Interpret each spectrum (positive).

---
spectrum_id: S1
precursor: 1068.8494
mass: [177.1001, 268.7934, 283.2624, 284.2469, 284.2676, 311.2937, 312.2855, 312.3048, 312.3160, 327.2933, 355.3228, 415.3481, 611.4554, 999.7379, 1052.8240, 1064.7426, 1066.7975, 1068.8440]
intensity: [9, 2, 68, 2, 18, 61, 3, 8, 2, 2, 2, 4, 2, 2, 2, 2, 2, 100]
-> [M+NH4]+ of C58H114O15; probably CCCCCCCCCCCCCCCCCC(=O)OCCOCCOCCOCCOCCOCCOCCOCCOCCOCCOCCOCCOC(=O)CCCCCCCCCCCCCCC or a near isomer. Confidence 0.71. Eluted at 4.8 min. Collision energy 20.
Peak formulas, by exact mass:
- m/z 1068.8440 precursor
- m/z 311.2937 C20H39O2+
- m/z 283.2624 C18H35O2+
Structure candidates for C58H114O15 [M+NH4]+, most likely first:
- CCCCCCCCCCCCCCCCCC(=O)OCCOCCOCCOCCOCCOCCOCCOCCOCCOCCOCCOCCOC(=O)CCCCCCCCCCCCCCC (0.71)
- not listed (0.29)

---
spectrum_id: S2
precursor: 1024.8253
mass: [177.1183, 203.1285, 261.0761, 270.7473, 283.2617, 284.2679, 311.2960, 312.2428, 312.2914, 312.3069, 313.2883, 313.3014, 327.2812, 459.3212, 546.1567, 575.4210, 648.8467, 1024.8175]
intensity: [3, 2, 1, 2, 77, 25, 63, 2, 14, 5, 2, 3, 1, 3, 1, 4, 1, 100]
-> [M+NH4]+ of C56H110O14; a weak lead is CCCCCCCCCCCCCCCCCC(=O)OCCOCCOCCOCCOCCOCCOCCOCCOCCOCCOCCOC(=O)CCCCCCCCCCCCCCC or something close to it. Confidence 0.66. Eluted at 4.9 min. Collision energy 20.
Peak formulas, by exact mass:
- m/z 1024.8175 precursor
- m/z 312.2914 C19H38NO2+
- m/z 311.2960 C20H39O2+
- m/z 283.2617 C18H35O2+
Structure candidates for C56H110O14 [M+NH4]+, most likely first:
- CCCCCCCCCCCCCCCCCC(=O)OCCOCCOCCOCCOCCOCCOCCOCCOCCOCCOCCOC(=O)CCCCCCCCCCCCCCC (0.66)
- not listed (0.34)

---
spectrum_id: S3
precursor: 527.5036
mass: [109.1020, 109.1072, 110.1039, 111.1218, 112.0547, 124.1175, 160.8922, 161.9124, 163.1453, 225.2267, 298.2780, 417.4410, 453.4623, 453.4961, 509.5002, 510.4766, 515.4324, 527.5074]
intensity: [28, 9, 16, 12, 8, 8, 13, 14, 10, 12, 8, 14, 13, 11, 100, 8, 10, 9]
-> Tentative composition C33H67O4+. Eluted at 5.7 min. Collision energy 20.

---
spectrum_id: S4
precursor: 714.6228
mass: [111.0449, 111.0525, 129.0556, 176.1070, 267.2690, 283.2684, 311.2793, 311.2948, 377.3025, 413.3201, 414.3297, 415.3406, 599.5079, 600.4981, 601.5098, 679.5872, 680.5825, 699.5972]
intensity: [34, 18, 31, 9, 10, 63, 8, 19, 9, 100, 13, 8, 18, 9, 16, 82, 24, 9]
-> Tentative composition C42H84NO7+. Eluted at 5.9 min. Collision energy 20.

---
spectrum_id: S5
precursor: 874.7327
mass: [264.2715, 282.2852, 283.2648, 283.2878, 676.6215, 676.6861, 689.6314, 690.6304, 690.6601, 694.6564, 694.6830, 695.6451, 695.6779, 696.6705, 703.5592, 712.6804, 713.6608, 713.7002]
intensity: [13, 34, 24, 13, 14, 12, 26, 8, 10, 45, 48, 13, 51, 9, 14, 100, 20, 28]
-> Tentative composition C50H100NO10+. Confidence 0.65. Eluted at 5.9 min. Collision energy 20.
Peak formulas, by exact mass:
- m/z 713.7002 C45H93O5+ (C5H7NO5 lost)
- m/z 713.6608 C44H89O6+ (C6H11NO4 lost)
- m/z 712.6804 C44H90NO5+ (C6H10O5 lost)
- m/z 689.6314 C41H85O7+ (C9H15NO3 lost)
- m/z 676.6861 C49H88+•
- m/z 283.2648 C18H35O2+

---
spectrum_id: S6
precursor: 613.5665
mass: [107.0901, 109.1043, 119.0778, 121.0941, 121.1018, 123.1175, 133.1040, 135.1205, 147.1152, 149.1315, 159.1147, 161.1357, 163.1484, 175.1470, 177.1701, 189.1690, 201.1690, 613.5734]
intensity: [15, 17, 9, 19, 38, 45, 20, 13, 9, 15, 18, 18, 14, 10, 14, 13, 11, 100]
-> Small ions: 163.1484 C12H19+, 123.1175 C9H15+, 121.1018 C9H13+. Eluted at 6.4 min. Collision energy 20.

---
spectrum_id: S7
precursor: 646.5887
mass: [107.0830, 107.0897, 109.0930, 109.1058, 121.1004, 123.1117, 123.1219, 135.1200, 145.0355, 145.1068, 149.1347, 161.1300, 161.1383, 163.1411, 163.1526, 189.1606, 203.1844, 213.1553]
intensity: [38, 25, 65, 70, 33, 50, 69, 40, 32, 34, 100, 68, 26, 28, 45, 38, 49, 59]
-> No confident match or formula. Eluted at 6.5 min. Collision energy 20.

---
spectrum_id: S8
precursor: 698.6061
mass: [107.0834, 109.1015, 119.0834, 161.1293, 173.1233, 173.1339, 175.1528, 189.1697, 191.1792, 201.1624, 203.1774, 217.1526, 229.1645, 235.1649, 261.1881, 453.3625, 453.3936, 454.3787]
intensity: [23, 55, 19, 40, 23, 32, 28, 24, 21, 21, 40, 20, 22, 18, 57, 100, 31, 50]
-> Tentative composition C45H80NO4+. Eluted at 7.4 min. Collision energy 20.

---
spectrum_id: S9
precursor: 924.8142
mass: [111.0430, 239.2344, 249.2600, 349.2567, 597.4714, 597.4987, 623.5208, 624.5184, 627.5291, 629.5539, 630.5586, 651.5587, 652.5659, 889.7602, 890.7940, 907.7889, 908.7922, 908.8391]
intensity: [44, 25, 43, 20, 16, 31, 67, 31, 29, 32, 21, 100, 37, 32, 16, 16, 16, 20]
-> Losses from the precursor: NH3 to 907.7889. Eluted at 8.4 min. Collision energy 20.

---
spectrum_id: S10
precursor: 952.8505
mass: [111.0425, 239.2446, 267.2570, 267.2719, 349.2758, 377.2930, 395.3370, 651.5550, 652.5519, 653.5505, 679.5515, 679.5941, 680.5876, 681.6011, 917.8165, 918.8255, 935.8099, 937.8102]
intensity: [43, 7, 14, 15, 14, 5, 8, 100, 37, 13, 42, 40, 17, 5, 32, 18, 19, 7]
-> Tentative composition C58H114NO8+. Confidence 0.52. Eluted at 8.8 min. Collision energy 20.
Peak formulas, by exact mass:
- m/z 918.8255 C58H110O7+•
- m/z 917.8165 C58H109O7+ (H2O + NH3 lost)
- m/z 652.5519 C39H74NO6+
- m/z 651.5550 C40H75O6+

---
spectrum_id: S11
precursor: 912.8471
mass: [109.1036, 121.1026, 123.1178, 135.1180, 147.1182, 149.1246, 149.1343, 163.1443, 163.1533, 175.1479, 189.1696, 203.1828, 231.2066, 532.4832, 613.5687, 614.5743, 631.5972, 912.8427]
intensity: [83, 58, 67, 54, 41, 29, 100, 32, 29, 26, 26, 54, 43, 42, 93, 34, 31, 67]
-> Small ions: 135.1180 C10H15+, 123.1178 C9H15+. Eluted at 10.5 min. Collision energy 20.

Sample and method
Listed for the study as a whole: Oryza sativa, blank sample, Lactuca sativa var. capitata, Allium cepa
Instrument: Waters Xevo G2 Q-Tof
Sample metadata: organism: Ananas comosus; tissue: vegetative shoot apex, leaf
Data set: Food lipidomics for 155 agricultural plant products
